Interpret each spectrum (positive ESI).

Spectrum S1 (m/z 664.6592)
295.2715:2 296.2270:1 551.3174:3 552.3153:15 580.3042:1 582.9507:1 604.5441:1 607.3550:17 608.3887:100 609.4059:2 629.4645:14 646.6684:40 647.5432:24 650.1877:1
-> Best ion formula, uncertain: C43H86NO3+. A better scan would help confirm this. Some main peaks are unassigned, so the spectrum may be mixed. It comes off at 25.6 min.

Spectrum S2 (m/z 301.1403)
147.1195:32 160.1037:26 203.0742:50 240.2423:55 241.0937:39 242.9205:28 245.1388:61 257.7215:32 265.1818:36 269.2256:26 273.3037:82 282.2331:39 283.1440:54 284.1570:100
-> Ion formula C16H22NaO4+; adduct and structure open. This ion alone may not settle the call. It comes off at 27.0 min.

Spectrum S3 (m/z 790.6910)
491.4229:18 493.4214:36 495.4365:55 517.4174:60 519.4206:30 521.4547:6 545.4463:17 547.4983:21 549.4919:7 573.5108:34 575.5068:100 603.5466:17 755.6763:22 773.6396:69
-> Ion formula C49H92NO6+; adduct and structure open. It comes off at 26.3 min.

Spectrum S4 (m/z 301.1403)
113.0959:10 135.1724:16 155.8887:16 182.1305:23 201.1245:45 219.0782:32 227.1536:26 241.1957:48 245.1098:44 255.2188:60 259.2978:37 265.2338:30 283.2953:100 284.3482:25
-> Best ion formula, uncertain: C16H22NaO4+. A better scan would help confirm this. It comes off at 25.9 min.

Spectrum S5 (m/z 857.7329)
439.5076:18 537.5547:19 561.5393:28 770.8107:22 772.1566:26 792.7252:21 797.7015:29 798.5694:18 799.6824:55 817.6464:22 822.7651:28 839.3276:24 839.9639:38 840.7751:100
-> Best ion formula, uncertain: C53H97N2O6+. This ion alone may not settle the call. It comes off at 26.2 min.

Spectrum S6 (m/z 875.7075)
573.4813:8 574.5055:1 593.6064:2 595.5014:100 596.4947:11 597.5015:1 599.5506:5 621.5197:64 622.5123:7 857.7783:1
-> Ion formula C55H96NaO6+; adduct and structure open. A better scan would help confirm this. It comes off at 26.8 min.

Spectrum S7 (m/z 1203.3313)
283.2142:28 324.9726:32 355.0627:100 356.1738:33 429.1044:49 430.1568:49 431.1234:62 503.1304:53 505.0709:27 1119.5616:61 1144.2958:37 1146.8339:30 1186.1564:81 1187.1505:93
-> Likely siloxane background ion. A better scan would help confirm this. Estimated probability 0.93. It comes off at 25.9 min.

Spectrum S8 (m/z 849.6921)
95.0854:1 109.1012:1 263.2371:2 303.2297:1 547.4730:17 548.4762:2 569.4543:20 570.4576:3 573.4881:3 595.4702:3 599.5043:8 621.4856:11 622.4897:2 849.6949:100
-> Best ion formula, uncertain: C53H94NaO6+. It comes off at 26.7 min.
Peaks:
95.0854 C7H11+
109.1012 C8H13+
263.2371 C18H31O+
303.2297 C18H32NaO2+
547.4730 C35H63O4+
573.4881 C37H65O4+
599.5043 C39H67O4+
621.4856 C39H66NaO4+
849.6949 C53H94NaO6+ (precursor)

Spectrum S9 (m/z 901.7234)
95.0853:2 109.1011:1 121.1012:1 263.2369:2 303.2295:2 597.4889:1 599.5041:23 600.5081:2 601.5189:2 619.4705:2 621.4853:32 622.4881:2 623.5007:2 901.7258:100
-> Best ion formula, uncertain: C57H98NaO6+. It comes off at 26.8 min.
Peaks:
95.0853 C7H11+
263.2369 C18H31O+
303.2295 C18H32NaO2+
597.4889 C39H65O4+
599.5041 C39H67O4+
601.5189 C39H69O4+
901.7258 C57H98NaO6+ (precursor)

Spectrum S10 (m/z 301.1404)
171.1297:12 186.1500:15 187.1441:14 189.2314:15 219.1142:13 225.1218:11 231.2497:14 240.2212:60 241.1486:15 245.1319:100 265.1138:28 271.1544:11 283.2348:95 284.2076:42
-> Best ion formula, uncertain: C16H22NaO4+. A better scan would help confirm this. It comes off at 26.2 min.

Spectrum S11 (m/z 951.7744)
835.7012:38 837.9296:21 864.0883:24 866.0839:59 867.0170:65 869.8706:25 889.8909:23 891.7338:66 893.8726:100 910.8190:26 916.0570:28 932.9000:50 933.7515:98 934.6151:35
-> Best ion formula, uncertain: C59H103N2O7+. This ion alone may not settle the call. It comes off at 25.8 min.

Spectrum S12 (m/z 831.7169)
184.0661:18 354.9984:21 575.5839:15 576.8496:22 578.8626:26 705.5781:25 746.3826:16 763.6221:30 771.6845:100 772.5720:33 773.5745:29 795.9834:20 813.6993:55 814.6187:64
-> Best ion formula, uncertain: C51H95N2O6+. This ion alone may not settle the call. It comes off at 26.1 min.

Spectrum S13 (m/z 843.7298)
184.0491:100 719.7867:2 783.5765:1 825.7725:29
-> Likely the lipid SM 44:1;O2 (C49H99N2O6P, [M+H]+). A better scan would help confirm this. Estimated probability 0.84. It comes off at 25.2 min.

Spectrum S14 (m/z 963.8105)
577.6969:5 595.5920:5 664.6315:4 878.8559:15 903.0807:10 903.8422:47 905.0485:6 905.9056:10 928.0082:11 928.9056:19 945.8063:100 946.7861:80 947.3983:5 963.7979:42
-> Best ion formula, uncertain: C61H107N2O6+. This ion alone may not settle the call. It comes off at 27.1 min.

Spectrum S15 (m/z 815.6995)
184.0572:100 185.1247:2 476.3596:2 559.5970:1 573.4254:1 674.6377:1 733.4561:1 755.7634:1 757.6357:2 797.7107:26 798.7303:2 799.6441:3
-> Best ion formula, uncertain: C47H96N2O6P+. A better scan would help confirm this. Some main peaks are unassigned, so the spectrum may be mixed. It comes off at 25.4 min.

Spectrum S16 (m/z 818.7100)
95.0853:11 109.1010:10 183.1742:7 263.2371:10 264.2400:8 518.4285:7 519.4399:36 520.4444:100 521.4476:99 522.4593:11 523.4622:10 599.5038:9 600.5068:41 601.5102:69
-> Small ions: 109.1010 C8H13+, 95.0853 C7H11+. It comes off at 26.2 min.

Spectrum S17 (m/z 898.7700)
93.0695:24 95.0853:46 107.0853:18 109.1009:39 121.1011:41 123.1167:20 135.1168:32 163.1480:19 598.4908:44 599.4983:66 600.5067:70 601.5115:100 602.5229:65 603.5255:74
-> Small ions: 163.1480 C12H19+, 135.1168 C10H15+, 123.1167 C9H15+, 121.1011 C9H13+, 109.1009 C8H13+, 107.0853 C8H11+, 95.0853 C7H11+, 93.0695 C7H9+. It comes off at 27.0 min.

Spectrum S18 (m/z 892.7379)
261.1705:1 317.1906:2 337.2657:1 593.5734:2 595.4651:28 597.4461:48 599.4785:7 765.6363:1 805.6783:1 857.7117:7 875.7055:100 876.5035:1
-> Best ion formula, uncertain: C57H98NO6+. A better scan would help confirm this. It comes off at 26.0 min.

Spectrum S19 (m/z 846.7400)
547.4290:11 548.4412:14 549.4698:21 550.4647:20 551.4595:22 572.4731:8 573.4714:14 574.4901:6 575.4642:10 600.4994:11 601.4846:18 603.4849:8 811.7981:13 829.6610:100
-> Best ion formula, uncertain: C53H98NO6+. The selected precursor is its M+2 isotope peak. It comes off at 26.9 min.

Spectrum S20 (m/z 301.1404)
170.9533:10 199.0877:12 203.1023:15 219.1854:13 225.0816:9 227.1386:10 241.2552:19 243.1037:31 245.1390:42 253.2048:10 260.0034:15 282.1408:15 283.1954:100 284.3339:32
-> Ion formula C16H22NaO4+; adduct and structure open. This ion alone may not settle the call. It comes off at 25.4 min.

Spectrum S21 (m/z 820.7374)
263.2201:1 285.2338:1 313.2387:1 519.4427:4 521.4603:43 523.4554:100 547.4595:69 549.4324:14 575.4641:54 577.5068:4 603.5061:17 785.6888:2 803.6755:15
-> Ion formula C51H98NO6+; adduct and structure open. It comes off at 27.2 min.

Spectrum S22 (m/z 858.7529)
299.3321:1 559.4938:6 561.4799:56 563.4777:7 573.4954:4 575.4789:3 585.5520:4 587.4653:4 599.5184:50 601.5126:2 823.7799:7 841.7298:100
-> Best ion formula, uncertain: C54H100NO6+. A better scan would help confirm this. It comes off at 27.0 min.

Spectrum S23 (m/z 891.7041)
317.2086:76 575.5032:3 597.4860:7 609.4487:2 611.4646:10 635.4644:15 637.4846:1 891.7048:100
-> Best ion formula, uncertain: C55H96NaO7+. It comes off at 26.3 min.
Peaks:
317.2086 C18H30NaO3+
575.5032 C37H67O4+
635.4644 C39H64NaO5+
891.7048 C55H96NaO7+ (precursor)

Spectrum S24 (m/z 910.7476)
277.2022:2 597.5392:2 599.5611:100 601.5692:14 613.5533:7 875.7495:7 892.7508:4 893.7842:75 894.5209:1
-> Best ion formula, uncertain: C57H100NO7+. It comes off at 25.9 min.
Peaks:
599.5611 C37H75O5+
601.5692 C44H73+
613.5533 C41H73O3+

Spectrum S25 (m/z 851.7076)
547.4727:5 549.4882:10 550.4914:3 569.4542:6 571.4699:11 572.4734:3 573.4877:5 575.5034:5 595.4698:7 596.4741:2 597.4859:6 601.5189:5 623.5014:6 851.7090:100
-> Best ion formula, uncertain: C53H96NaO6+. It comes off at 27.2 min.
Peaks:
547.4727 C35H63O4+
549.4882 C35H65O4+
573.4877 C37H65O4+
575.5034 C37H67O4+
595.4698 C37H64NaO4+
601.5189 C39H69O4+
623.5014 C39H68NaO4+
851.7090 C53H96NaO6+ (precursor)

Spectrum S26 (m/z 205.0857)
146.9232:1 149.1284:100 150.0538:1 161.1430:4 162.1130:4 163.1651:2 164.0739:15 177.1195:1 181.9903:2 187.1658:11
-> Best ion formula, uncertain: C12H13O3+. A better scan would help confirm this. Some main peaks are unassigned, so the spectrum may be mixed. It comes off at 25.6 min.

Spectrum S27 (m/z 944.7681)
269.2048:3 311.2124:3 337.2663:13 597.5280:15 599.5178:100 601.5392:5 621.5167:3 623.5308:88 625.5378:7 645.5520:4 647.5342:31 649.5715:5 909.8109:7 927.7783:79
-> Best ion formula, uncertain: C61H102NO6+. It comes off at 26.5 min.

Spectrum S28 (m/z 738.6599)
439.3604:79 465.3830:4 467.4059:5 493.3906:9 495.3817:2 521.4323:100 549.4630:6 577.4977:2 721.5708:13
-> Ion formula C45H88NO6+; adduct and structure open. A better scan would help confirm this. Some main peaks are unassigned, so the spectrum may be mixed. It comes off at 26.0 min.

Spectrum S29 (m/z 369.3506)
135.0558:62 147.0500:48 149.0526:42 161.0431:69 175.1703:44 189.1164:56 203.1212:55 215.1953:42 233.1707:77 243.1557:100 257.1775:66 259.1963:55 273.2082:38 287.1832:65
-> Ion formula C27H45+; adduct and structure open. A better scan would help confirm this. Some main peaks are unassigned, so the spectrum may be mixed. It comes off at 25.5 min.

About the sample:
Species: Homo sapiens
Acquired on: LTQ Velos ETD
Study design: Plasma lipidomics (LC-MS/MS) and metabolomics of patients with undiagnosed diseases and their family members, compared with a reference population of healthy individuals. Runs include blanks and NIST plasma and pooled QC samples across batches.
Material: blood plasma
Clinical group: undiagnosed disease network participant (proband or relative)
Method: LC-MS/MS lipidomics, positive mode
Title: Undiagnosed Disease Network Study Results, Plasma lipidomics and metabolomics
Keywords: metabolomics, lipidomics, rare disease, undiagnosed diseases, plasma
